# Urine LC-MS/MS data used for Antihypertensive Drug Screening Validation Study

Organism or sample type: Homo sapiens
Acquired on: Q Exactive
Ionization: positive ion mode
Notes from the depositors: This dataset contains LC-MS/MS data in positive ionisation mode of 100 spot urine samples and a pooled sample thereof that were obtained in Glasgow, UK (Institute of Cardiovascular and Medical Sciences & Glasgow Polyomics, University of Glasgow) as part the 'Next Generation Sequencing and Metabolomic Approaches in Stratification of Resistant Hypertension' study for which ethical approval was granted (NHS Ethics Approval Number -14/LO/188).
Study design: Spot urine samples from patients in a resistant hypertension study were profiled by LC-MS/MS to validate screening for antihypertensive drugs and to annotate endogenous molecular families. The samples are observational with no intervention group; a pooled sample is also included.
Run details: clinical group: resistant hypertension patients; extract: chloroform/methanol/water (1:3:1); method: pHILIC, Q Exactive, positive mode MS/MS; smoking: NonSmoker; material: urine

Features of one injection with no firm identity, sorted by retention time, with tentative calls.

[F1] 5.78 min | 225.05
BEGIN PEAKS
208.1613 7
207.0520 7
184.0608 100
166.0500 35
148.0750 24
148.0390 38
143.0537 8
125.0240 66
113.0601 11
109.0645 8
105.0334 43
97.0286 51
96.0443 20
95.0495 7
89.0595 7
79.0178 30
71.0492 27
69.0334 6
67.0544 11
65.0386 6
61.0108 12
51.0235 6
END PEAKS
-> By mass alone: 97.0286 C5H5O2+, 96.0443 C5H6NO+, 95.0495 C6H7O+, 89.0595 C4H9O2+, 79.0178 C5H3O+, 71.0492 C4H7O+, 69.0334 C4H5O+, 67.0544 C5H7+, 65.0386 C5H5+, 51.0235 C4H3+.

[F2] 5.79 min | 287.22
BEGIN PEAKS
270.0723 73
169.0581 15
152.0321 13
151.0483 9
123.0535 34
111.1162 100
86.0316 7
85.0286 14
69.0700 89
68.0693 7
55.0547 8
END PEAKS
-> By mass alone: 85.0286 C4H5O2+, 69.0700 C5H9+, 55.0547 C4H7+.

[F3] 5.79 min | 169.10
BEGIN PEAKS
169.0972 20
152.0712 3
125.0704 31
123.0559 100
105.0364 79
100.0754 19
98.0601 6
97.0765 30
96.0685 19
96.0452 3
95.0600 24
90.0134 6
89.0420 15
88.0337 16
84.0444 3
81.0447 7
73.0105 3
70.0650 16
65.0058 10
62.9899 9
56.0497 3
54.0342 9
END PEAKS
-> Not annotated.

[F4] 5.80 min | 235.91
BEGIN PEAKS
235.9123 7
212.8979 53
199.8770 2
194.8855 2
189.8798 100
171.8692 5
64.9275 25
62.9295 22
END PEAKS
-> Reads as inorganic or metal-containing ion.

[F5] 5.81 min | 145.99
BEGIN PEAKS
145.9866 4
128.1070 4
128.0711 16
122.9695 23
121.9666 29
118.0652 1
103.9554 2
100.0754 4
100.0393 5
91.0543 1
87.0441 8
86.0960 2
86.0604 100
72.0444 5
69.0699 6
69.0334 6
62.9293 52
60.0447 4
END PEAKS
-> Unassigned.

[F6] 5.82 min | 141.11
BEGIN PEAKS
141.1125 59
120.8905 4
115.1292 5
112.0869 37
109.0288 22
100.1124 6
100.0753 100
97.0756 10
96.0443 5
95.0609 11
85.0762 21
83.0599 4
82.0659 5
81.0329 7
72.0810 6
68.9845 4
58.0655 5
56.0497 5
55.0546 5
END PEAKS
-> By mass alone: 72.0810 C4H10N+, 58.0655 C3H8N+.

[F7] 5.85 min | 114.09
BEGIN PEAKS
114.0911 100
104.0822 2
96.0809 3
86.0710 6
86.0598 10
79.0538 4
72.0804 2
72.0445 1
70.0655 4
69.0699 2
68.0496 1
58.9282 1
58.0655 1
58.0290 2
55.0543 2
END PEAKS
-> By mass alone: 96.0809 C6H10N+, 86.0710 C3H8N3+, 86.0598 C4H8NO+, 72.0804 C4H10N+, 72.0445 C3H6NO+, 70.0655 C4H8N+, 69.0699 C5H9+, 68.0496 C4H6N+, 58.0655 C3H8N+, 58.0290 C2H4NO+, 55.0543 C4H7+. Commonly read as 70.0655 (proline immonium), though other structures fit.

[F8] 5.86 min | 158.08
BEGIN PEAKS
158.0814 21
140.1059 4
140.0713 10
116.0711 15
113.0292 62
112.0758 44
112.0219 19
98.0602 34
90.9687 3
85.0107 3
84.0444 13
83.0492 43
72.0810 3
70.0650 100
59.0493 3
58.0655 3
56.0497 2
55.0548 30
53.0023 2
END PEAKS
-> By mass alone: 116.0711 C5H10NO2+, 112.0758 C6H10NO+, 98.0602 C5H8NO+, 84.0444 C4H6NO+, 83.0492 C5H7O+, 70.0650 C4H8N+, 55.0548 C4H7+. Commonly read as 70.0650 (proline immonium), though other structures fit.

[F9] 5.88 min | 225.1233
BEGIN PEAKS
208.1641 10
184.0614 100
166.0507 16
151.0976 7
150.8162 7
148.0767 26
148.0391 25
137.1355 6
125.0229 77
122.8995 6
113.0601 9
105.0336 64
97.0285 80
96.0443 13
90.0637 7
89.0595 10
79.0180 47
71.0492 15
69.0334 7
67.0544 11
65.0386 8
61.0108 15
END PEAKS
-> By mass alone: 151.0976 C7H11N4+, 125.0229 C6H5O3+, 113.0601 C6H9O2+, 97.0285 C5H5O2+, 96.0443 C5H6NO+, 89.0595 C4H9O2+, 79.0180 C5H3O+, 71.0492 C4H7O+, 69.0334 C4H5O+, 67.0544 C5H7+, 65.0386 C5H5+.

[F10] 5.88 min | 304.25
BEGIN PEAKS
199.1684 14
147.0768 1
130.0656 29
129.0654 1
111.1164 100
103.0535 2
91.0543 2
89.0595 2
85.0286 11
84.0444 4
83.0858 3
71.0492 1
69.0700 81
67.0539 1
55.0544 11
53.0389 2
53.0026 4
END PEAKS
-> By mass alone: 111.1164 C8H15+, 85.0286 C4H5O2+, 69.0700 C5H9+, 55.0544 C4H7+.

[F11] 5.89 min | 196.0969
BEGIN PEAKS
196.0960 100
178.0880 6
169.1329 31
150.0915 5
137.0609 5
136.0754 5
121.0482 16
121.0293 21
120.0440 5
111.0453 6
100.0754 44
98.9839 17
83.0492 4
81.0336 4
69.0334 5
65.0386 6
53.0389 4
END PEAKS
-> By mass alone: 150.0915 C9H12NO+, 136.0754 C8H10NO+, 120.0440 C7H6NO+, 100.0754 C5H10NO+, 83.0492 C5H7O+, 81.0336 C5H5O+, 69.0334 C4H5O+, 65.0386 C5H5+, 53.0389 C4H5+.

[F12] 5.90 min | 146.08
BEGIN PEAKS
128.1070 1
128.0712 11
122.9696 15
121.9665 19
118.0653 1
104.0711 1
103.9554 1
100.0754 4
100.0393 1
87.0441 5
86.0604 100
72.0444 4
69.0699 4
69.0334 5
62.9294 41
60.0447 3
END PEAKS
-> By mass alone: 128.0712 C6H10NO2+, 86.0604 C4H8NO+.

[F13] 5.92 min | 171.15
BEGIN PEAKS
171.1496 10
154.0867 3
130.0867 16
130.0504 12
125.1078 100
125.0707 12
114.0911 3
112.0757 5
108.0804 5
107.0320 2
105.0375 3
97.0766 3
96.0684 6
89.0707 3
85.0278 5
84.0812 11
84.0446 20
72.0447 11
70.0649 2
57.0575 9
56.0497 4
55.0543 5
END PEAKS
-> By mass alone: 125.1078 C7H13N2+, 112.0757 C6H10NO+, 84.0812 C5H10N+, 84.0446 C4H6NO+, 72.0447 C3H6NO+, 55.0543 C4H7+. Commonly read as 84.0446 (glutamate or glutamine fragment), though other structures fit.

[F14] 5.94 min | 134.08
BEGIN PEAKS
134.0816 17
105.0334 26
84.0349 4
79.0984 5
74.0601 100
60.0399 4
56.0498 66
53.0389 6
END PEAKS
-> By mass alone: 74.0601 C3H8NO+, 56.0498 C3H6N+.

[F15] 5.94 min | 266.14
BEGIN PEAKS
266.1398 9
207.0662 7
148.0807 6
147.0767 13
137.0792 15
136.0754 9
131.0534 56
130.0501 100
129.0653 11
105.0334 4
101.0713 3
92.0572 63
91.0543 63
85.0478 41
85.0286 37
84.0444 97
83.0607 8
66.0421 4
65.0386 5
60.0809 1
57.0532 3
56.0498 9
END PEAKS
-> By mass alone: 136.0754 C8H10NO+, 130.0501 C5H8NO3+, 91.0543 C7H7+, 85.0286 C4H5O2+, 84.0444 C4H6NO+, 83.0607 C4H7N2+, 65.0386 C5H5+, 56.0498 C3H6N+. Commonly read as 91.0543 (benzyl or tropylium), 85.0286 (the acylcarnitine marker), 84.0444 (glutamate or glutamine fragment), though other structures fit.

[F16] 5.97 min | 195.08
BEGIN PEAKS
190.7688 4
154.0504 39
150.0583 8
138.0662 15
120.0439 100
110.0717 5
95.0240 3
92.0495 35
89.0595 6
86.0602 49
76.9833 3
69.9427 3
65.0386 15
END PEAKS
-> By mass alone: 89.0595 C4H9O2+, 86.0602 C4H8NO+, 65.0386 C5H5+.

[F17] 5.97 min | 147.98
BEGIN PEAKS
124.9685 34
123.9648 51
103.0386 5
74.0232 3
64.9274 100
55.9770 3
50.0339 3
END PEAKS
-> Reads as inorganic or metal-containing ion.

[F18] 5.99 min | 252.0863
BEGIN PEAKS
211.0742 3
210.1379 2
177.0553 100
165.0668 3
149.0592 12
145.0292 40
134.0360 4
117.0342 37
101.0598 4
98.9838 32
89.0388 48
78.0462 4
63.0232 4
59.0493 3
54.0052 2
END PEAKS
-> By mass alone: 89.0388 C7H5+.

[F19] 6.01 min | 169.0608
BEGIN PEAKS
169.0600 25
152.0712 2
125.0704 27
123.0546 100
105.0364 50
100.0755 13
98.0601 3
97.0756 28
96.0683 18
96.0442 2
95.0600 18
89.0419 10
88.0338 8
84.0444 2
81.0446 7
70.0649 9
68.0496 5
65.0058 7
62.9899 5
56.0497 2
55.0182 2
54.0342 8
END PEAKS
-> By mass alone: 97.0756 C5H9N2+, 95.0600 C5H7N2+, 81.0446 C4H5N2+, 70.0649 C4H8N+, 68.0496 C4H6N+, 54.0342 C3H4N+.

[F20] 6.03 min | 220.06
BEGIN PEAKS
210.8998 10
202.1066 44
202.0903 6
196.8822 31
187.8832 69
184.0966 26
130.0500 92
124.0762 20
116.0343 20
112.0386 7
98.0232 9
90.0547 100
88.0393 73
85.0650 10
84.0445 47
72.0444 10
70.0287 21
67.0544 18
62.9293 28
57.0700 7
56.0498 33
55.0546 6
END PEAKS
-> By mass alone: 130.0500 C5H8NO3+, 124.0762 C7H10NO+, 116.0343 C4H6NO3+, 98.0232 C4H4NO2+, 88.0393 C3H6NO2+, 85.0650 C5H9O+, 84.0445 C4H6NO+, 72.0444 C3H6NO+, 70.0287 C3H4NO+, 67.0544 C5H7+, 57.0700 C4H9+, 56.0498 C3H6N+, 55.0546 C4H7+. Commonly read as 84.0445 (glutamate or glutamine fragment), though other structures fit.

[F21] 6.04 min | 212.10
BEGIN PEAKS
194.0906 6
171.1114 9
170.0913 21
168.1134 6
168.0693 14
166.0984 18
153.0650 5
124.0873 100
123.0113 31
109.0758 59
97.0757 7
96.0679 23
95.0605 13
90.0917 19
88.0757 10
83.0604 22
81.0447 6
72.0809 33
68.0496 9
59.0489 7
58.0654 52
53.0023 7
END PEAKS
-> By mass alone: 97.0757 C5H9N2+, 90.0917 C4H12NO+, 88.0757 C4H10NO+, 83.0604 C4H7N2+, 72.0809 C4H10N+, 68.0496 C4H6N+, 59.0489 C3H7O+, 58.0654 C3H8N+.

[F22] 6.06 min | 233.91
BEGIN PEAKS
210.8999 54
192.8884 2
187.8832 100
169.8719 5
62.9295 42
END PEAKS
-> Reads as inorganic or metal-containing ion.
